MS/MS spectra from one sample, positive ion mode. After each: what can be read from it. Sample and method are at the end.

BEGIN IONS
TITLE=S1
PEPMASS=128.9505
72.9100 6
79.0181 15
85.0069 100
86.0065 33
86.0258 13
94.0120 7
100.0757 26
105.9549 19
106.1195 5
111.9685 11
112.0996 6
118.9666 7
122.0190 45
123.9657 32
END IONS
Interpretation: Unknown. Elutes at 327 s.

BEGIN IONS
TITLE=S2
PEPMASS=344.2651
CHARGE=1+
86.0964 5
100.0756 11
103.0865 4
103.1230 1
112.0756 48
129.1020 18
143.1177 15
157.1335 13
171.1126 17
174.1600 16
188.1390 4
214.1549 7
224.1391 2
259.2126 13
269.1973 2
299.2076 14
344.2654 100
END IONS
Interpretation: Mass differences fit C2H7N to 299.2076. Elutes at 334 s.

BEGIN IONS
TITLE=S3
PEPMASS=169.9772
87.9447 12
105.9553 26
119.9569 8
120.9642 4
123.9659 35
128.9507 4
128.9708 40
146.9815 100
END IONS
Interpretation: Reads as inorganic or metal-containing ion. Elutes at 382 s.

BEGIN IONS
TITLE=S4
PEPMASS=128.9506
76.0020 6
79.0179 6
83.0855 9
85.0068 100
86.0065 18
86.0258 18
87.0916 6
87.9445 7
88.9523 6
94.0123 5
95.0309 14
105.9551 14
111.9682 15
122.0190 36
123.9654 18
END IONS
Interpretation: Unassigned. Elutes at 374 s.

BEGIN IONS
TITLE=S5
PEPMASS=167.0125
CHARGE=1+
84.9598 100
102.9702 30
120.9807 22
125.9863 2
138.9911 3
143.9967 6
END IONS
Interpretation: Reads as inorganic or metal-containing ion. Elutes at 323 s.

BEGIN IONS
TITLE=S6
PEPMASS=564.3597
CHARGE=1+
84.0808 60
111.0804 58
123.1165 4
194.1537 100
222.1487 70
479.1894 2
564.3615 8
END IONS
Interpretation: Formula candidates: C35H51NO3P+ (93% of fragment height). Elutes at 339 s.

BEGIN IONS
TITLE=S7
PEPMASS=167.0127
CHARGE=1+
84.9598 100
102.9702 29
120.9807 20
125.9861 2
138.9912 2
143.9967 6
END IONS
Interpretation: Reads as inorganic or metal-containing ion. Elutes at 375 s.

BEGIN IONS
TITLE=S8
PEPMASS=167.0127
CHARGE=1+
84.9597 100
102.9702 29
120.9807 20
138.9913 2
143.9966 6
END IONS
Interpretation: Reads as inorganic or metal-containing ion. Elutes at 409 s.

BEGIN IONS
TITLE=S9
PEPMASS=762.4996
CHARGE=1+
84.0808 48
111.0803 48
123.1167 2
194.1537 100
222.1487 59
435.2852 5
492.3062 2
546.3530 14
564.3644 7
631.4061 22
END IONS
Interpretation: No annotation. Elutes at 332 s.

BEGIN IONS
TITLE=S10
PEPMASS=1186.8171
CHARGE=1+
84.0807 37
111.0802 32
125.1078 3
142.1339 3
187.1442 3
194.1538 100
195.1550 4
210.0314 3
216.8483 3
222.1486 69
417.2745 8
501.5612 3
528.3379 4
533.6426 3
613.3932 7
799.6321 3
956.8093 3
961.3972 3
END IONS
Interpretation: [M+H]+ of C61H107N11O12; a weak lead is CCC(=O)C=CCC(C)CC(NC(=O)C1CC(C)CN1C(=O)C=CC(C)CC)C(=O)NC(C(=O)NC(C)(C)C(=O)NC(CC(C)C)C(=O)NC(CC(C)C)C(=O)NC(C)(C)C(=O)NC(C)(C)C(=O)NCCC(=O)NC(C)CNC)C(O)C(C)C or something close to it. Likely class: Peptidomimetics. Elutes at 387 s.
Ranked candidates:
CCC(=O)C=CCC(C)CC(NC(=O)C1CC(C)CN1C(=O)C=CC(C)CC)C(=O)NC(C(=O)NC(C)(C)C(=O)NC(CC(C)C)C(=O)NC(CC(C)C)C(=O)NC(C)(C)C(=O)NC(C)(C)C(=O)NCCC(=O)NC(C)CNC)C(O)C(C)C as [M+H]+ 42%
Leucinostatin B, CCC(=O)CC(O)CC(C)CC(NC(=O)C1CC(C)CN1C(=O)C=CC(C)CC)C(=O)NC(C(=O)NC(C)(C)C(=O)NC(CC(C)C)C(=O)NC(CC(C)C)C(=O)NC(C)(C)C(=O)NC(C)(C)C(=O)NCCC(=O)NC(C)CNC)C(O)C(C)C as [M+H-H2O]+ 31%
not listed 27%
Peak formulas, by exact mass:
m/z 417.2745 C24H37N2O4+
m/z 222.1486 C13H20NO2+
m/z 194.1538 C12H20NO+
m/z 111.0802 C7H11O+
m/z 84.0807 C5H10N+

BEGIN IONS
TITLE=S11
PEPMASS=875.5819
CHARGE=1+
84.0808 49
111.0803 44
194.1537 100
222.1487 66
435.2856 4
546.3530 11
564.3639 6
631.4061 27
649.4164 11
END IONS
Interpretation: Unknown. Elutes at 335 s.

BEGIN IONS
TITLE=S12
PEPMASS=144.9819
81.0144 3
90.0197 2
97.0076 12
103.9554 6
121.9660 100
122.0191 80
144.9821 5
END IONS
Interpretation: Reads as inorganic or metal-containing ion. A better scan would help confirm this. Elutes at 323 s.

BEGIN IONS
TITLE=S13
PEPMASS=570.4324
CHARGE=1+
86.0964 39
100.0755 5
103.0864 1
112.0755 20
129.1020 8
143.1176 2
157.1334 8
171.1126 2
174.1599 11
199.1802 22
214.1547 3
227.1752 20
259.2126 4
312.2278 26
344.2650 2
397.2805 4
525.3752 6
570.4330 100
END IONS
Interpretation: Mass differences fit C2H7N to 525.3752. Elutes at 332 s.

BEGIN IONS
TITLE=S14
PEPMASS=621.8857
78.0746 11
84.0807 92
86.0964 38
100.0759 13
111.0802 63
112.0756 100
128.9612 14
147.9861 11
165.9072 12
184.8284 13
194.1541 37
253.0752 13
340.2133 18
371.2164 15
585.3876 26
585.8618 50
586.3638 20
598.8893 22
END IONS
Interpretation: No confident match or formula. Elutes at 324 s.

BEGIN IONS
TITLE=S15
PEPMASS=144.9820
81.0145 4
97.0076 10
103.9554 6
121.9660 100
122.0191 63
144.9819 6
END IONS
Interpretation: Reads as inorganic or metal-containing ion. Elutes at 391 s.

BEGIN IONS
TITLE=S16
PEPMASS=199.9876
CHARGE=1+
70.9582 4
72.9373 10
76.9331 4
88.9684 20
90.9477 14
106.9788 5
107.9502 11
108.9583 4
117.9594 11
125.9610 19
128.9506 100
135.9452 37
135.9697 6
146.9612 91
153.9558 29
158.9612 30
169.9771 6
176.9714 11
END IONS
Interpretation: Reads as inorganic or metal-containing ion. Elutes at 392 s.

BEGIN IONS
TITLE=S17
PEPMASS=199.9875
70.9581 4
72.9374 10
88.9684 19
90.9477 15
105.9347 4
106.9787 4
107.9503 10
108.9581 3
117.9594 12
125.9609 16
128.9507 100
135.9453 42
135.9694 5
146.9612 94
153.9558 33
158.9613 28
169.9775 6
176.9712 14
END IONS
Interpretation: Reads as inorganic or metal-containing ion. Elutes at 327 s.

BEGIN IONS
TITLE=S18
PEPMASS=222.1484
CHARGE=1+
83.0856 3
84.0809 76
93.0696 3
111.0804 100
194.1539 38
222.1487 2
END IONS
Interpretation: Ion formula probably C13H20NO2+. May be an in-source fragment. Elutes at 338 s.
Peak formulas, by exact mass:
m/z 222.1487 C13H20NO2+ (precursor)
m/z 194.1539 C12H20NO+
m/z 111.0804 C7H11O+
m/z 84.0809 C5H10N+

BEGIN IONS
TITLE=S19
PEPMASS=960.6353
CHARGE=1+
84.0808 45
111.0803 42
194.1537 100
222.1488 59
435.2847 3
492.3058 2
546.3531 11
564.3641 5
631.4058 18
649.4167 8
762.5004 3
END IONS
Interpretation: No confident match or formula. Elutes at 335 s.

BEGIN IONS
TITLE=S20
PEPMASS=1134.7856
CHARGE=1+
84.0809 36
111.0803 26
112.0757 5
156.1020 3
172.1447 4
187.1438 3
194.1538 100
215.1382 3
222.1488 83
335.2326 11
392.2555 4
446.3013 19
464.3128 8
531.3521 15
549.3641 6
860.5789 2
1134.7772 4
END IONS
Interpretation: [M+H]+ of C57H103N11O12; a weak lead is CCC(C)C=CC(=O)N1CC(C)CC1C(=O)NC(CC(C)C)C(=O)NC(C(=O)NC(C)(C)C(=O)NC(CC(C)C)C(=O)NC(CC(C)C)C(=O)NC(C)(C)C(=O)NC(C)(C)C(=O)NCCC(=O)NC(C)CCCON)C(O)C(C)C or something close to it. Likely class: Peptidomimetics. Elutes at 366 s.
Ranked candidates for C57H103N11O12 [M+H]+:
CCC(C)C=CC(=O)N1CC(C)CC1C(=O)NC(CC(C)C)C(=O)NC(C(=O)NC(C)(C)C(=O)NC(CC(C)C)C(=O)NC(CC(C)C)C(=O)NC(C)(C)C(=O)NC(C)(C)C(=O)NCCC(=O)NC(C)CCCON)C(O)C(C)C 16%
CCC(C)C=CC(=O)N1CC(C)CC1C(=O)NC(CC(C)C)C(=O)NC(C(=O)NC(C)(C)C(=O)NC(CC(C)C)C(=O)NC(CC(C)C)C(=O)NC(C)(C)C(=O)NC(C)(C)C(=O)NCCC(=O)NC(C)C[N+](C)(C)[O-])C(O)C(C)C 16%
CCC(C)C=CC(=O)N1CC(C)CC1C(=O)NC(CC(C)C)C(=O)NC(C(=O)NC(C)(C)C(=O)NC(CC(C)C)C(=O)NC(CC(C)C)C(=O)NC(C)(C)C(=O)NC(C)(C)C(=O)NCCC(=O)N(O)C(C)CN(C)C)C(O)C(C)C 3%
CCC(C)C=CC(=O)N1CC(C)CC1C(=O)NC(CC(C)CO)C(=O)NC(C(=O)NC(C)(C)C(=O)NC(CC(C)C)C(=O)NC(CC(C)C)C(=O)NC(C)(C)C(=O)NC(C)(C)C(=O)NCCC(=O)NC(C)CN(C)C)C(O)C(C)C (in silico) 3%
not listed 62%
Peak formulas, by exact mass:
m/z 1134.7772 C57H104N11O12+ (precursor)
m/z 335.2326 C19H31N2O3+
m/z 222.1488 C13H20NO2+
m/z 194.1538 C12H20NO+
m/z 172.1447 C8H18N3O+
m/z 112.0757 C6H10NO+
m/z 111.0803 C7H11O+
m/z 84.0809 C5H10N+

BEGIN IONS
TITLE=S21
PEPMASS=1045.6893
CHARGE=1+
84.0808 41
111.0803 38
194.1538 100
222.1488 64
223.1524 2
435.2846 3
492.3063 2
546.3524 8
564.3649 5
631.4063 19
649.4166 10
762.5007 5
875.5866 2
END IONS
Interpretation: Unassigned. Elutes at 337 s.

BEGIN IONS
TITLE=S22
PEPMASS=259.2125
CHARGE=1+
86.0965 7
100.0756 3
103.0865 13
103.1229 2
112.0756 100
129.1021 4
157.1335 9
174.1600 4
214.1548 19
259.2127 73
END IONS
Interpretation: Formula candidates: C12H27N4O2+ (100% of fragment height). The first would be C12H26N4O2 as [M+H]+. Assuming C12H27N4O2+: peaks explained: 214.1548 C10H20N3O2+, 157.1335 C8H17N2O+, 129.1021 C6H13N2O+, 112.0756 C6H10NO+, 103.0865 C4H11N2O+, 86.0965 C5H12N+. Mass differences fit C2H7N to 214.1548. Elutes at 345 s.

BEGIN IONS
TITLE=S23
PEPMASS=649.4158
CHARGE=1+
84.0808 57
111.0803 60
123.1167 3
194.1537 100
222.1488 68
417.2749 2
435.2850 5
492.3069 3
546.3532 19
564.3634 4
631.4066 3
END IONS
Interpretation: Formula candidates: C34H57N4O8+ (98% of fragment height). The first would be C34H56N4O8 as [M+H]+. Assuming C34H57N4O8+: main product ions: 546.3532 C30H48N3O6+, 435.2850 C24H39N2O5+, 222.1488 C13H20NO2+, 194.1537 C12H20NO+, 111.0803 C7H11O+, 84.0808 C5H10N+. Elutes at 342 s.

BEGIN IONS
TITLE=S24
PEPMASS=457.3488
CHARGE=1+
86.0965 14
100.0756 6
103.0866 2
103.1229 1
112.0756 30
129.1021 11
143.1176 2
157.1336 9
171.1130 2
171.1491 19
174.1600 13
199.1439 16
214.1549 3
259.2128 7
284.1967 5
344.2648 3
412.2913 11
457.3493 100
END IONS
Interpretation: Mass differences fit C2H7N to 412.2913. Elutes at 335 s.

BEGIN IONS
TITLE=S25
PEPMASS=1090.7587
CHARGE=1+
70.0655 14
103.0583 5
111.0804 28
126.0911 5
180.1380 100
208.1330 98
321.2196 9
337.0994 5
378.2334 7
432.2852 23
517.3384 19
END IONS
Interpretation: [M+H]+ of C55H99N11O11; a weak lead is CCC(C)C=CC(=O)N1CCCC1C(=O)NC(CC(C)C)C(=O)NC(C(=O)NC(C)(C)C(=O)NC(CC(C)C)C(=O)NC(CC(C)C)C(=O)NC(C)(C)C(=O)NC(C)(C)C(=O)NCCC(=O)NC(C)CNC)C(O)C(C)C or something close to it. Likely class: Peptidomimetics. Elutes at 353 s.
Ranked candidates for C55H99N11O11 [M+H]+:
CCC(C)C=CC(=O)N1CCCC1C(=O)NC(CC(C)C)C(=O)NC(C(=O)NC(C)(C)C(=O)NC(CC(C)C)C(=O)NC(CC(C)C)C(=O)NC(C)(C)C(=O)NC(C)(C)C(=O)NCCC(=O)NC(C)CNC)C(O)C(C)C 63%
not listed 37%
Peak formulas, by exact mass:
m/z 432.2852 C24H38N3O4+
m/z 208.1330 C12H18NO2+
m/z 180.1380 C11H18NO+
m/z 126.0911 C7H12NO+
m/z 111.0804 C7H11O+
m/z 70.0655 C4H8N+

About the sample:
MS platform: Q Exactive
Preparation in this study: Fungal mycelium culture extract, LC-MS/MS on Q Exactive with Scherzo column and inclusion list for leucinostatins and streptomycins; inter-sample blank injections.
Sample: run type: standard; material: leucinostatin A and B authentic standard
Title: Fungal symbiont annotation validation
